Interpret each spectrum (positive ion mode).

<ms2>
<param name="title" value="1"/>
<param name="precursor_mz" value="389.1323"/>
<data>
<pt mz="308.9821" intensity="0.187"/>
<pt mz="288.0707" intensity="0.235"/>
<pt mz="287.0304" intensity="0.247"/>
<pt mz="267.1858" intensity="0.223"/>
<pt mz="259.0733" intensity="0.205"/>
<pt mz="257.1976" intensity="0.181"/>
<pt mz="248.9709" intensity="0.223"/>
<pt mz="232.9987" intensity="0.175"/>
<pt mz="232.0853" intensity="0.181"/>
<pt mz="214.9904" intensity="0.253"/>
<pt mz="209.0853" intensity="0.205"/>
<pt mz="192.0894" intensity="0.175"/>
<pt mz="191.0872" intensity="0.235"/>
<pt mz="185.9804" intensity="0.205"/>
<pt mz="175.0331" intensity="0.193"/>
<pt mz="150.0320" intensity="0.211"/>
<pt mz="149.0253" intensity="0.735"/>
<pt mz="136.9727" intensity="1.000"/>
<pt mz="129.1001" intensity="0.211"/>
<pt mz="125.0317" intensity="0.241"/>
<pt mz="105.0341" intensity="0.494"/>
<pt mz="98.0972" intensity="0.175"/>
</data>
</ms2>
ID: Best ion formula, uncertain: C22H22NaO5+. Another ion of the same compound would help confirm this. Some main peaks are unassigned, so the spectrum may be mixed. It comes off at 10.4 min.

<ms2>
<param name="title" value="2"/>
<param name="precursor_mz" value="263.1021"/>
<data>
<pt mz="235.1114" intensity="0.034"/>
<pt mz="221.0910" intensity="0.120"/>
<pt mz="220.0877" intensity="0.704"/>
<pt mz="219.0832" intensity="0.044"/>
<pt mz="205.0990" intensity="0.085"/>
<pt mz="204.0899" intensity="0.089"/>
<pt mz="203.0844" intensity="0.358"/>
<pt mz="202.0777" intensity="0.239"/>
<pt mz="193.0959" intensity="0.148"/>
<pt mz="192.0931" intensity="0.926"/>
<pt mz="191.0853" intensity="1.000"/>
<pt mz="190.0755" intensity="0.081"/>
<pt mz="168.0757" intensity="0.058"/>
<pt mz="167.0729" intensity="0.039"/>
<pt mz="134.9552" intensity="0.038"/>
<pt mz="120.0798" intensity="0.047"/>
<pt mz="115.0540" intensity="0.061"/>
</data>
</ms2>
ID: Tentative formulas, best first: C16H16NaO2+ 0.08. It comes off at 9.6 min.

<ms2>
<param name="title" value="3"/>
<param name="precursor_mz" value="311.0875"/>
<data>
<pt mz="247.0762" intensity="0.132" ann="C17H11O2+ (CH2O2 + H2O lost)"/>
<pt mz="220.0878" intensity="0.169"/>
<pt mz="219.0810" intensity="0.564" ann="C16H11O+ (C2H4O4 lost)"/>
<pt mz="204.0804" intensity="0.132"/>
<pt mz="203.0860" intensity="0.551" ann="C16H11+"/>
<pt mz="195.1178" intensity="0.136" ann="C15H15+"/>
<pt mz="194.1071" intensity="0.132"/>
<pt mz="193.1013" intensity="0.136" ann="C15H13+"/>
<pt mz="192.0909" intensity="0.165"/>
<pt mz="191.0856" intensity="1.000" ann="C15H11+"/>
<pt mz="187.0384" intensity="0.214" ann="C11H7O3+"/>
<pt mz="176.0380" intensity="0.156"/>
<pt mz="175.0321" intensity="0.214"/>
<pt mz="161.0511" intensity="0.123"/>
<pt mz="152.9456" intensity="0.132"/>
<pt mz="143.0470" intensity="0.132" ann="C10H7O+"/>
<pt mz="136.9736" intensity="0.901"/>
<pt mz="133.0277" intensity="0.185" ann="C8H5O2+"/>
<pt mz="121.0592" intensity="0.128"/>
<pt mz="115.0537" intensity="0.753" ann="C9H7+"/>
<pt mz="105.0333" intensity="0.173" ann="C7H5O+"/>
<pt mz="97.9921" intensity="0.132"/>
</data>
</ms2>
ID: Best ion formula, uncertain: C18H15O5+. It comes off at 10.4 min.

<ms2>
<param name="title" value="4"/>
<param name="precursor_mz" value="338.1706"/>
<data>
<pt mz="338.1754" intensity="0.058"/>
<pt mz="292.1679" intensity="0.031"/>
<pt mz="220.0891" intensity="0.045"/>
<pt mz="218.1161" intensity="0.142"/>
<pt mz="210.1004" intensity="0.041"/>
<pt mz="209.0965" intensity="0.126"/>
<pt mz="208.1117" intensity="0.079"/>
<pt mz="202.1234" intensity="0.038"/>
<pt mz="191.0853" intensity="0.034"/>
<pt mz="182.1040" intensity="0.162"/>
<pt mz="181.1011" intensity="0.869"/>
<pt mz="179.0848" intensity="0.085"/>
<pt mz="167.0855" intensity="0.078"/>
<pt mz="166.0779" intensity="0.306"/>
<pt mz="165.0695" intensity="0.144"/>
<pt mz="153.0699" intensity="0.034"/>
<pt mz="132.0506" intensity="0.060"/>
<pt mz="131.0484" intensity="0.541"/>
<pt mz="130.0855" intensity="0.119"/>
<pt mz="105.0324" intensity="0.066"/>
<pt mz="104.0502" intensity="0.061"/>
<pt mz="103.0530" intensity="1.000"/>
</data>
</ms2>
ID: Tentative formulas, best first: C16H24N3O5+ 0.29; C14H29NO6P+ 0.25. It comes off at 9.8 min.

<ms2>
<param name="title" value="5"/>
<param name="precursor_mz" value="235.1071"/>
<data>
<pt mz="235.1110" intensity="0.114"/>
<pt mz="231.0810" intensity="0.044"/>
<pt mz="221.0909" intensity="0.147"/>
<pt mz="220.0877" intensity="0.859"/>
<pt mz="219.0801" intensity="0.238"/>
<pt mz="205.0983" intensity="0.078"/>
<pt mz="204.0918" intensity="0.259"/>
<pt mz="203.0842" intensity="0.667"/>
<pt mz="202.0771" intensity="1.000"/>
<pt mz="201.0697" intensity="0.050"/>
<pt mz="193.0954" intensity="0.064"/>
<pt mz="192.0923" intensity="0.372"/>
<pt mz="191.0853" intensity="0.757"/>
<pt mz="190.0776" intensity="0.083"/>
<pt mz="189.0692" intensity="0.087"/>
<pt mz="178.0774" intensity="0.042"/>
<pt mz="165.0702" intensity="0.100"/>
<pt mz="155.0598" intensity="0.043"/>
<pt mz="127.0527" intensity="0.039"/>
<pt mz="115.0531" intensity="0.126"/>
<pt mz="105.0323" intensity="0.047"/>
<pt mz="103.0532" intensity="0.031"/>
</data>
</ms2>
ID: Tentative formulas, best first: C9H19N2O3S+ 0.08. It comes off at 9.6 min.

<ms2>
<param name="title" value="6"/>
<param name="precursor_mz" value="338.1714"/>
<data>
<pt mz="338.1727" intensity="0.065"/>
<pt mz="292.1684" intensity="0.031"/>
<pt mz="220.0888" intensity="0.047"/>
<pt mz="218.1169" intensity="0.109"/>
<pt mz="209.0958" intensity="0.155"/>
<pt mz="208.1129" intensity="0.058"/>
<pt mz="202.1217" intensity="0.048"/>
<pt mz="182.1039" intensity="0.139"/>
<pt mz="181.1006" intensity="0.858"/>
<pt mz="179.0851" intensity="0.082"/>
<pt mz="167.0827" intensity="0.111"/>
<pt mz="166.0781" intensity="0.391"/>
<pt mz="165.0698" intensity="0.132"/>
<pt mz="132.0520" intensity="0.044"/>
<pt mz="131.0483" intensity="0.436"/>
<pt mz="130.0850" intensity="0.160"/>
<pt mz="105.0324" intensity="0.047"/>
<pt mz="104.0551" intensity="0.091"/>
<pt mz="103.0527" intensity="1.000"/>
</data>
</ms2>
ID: Tentative formulas, best first: C14H29NO6P+ 0.33. It comes off at 9.8 min.

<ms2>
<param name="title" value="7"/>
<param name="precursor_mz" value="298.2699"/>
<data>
<pt mz="298.2737" intensity="0.366" ann="precursor"/>
<pt mz="282.2696" intensity="0.033"/>
<pt mz="281.2667" intensity="0.191"/>
<pt mz="280.2635" intensity="1.000" ann="C18H34NO+ (H2O lost)"/>
<pt mz="256.2636" intensity="0.056" ann="C16H34NO+ (C2H2O lost)"/>
<pt mz="239.2565" intensity="0.196"/>
<pt mz="238.2525" intensity="0.994" ann="C16H32N+ (C2H4O2 lost)"/>
<pt mz="221.2263" intensity="0.033"/>
<pt mz="220.0883" intensity="0.039"/>
<pt mz="137.1309" intensity="0.036"/>
<pt mz="123.1173" intensity="0.054" ann="C9H15+"/>
<pt mz="111.1170" intensity="0.031"/>
<pt mz="110.1041" intensity="0.031"/>
<pt mz="109.0998" intensity="0.172" ann="C8H13+"/>
<pt mz="97.1007" intensity="0.081" ann="C7H13+"/>
<pt mz="95.0846" intensity="0.224" ann="C7H11+"/>
</data>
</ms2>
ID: Ion C18H36NO2+, likely [M+H]+ of C18H35NO2; structure open. It comes off at 10.8 min.
Possible structures for C18H35NO2 [M+H]+ (probability): CC(=O)NCCCCCCCC=CCCCCCCCO (in silico): 0.12; C=CCCCCCCCCCCCC(O)C(C)NC(C)=O (in silico): 0.03; something else: 0.85

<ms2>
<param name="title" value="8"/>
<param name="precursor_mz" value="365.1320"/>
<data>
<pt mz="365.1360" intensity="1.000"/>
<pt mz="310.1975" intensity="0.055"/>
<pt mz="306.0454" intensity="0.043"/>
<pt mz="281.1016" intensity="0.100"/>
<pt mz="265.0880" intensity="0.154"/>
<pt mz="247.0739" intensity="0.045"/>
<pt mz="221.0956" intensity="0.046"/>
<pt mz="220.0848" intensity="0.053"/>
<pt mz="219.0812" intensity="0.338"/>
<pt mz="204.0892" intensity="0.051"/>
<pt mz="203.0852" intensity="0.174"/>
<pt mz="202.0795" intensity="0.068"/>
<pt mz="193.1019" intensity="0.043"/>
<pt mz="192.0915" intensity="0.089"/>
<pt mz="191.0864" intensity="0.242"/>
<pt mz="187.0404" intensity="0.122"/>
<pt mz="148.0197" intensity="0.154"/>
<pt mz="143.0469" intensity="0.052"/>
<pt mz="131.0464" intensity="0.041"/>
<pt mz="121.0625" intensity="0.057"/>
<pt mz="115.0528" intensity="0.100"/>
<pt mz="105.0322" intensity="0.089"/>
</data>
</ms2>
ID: Not annotated. It comes off at 10.5 min.

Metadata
Sample origin: Photorhabdus or Xenorhabdus
MS platform: impact
Preparation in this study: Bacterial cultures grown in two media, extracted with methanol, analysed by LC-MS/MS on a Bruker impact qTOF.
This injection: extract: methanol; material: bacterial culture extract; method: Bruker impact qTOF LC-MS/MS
Project: PhotoXeno Thai screen
Repository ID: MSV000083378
